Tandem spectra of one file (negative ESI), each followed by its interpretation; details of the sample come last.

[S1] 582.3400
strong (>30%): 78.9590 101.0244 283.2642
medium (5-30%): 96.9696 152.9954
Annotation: Formula candidates: C27H53NO10P- (100% of fragment height). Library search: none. Energy setting: 27.5.

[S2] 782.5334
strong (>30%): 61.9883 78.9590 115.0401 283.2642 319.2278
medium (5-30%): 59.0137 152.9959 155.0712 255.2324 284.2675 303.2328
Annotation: Assigned ions: 319.2278 C20H31O3-, 283.2642 C18H35O2-, 78.9590 O3P-. Tentative composition C43H77NO9P-. Likely class: Glycerophospholipids. Energy setting: 27.5.

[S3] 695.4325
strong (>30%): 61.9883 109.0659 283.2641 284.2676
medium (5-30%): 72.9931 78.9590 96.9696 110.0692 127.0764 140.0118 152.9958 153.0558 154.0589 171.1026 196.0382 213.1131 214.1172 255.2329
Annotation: No formula scored well. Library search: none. Energy setting: 27.5.
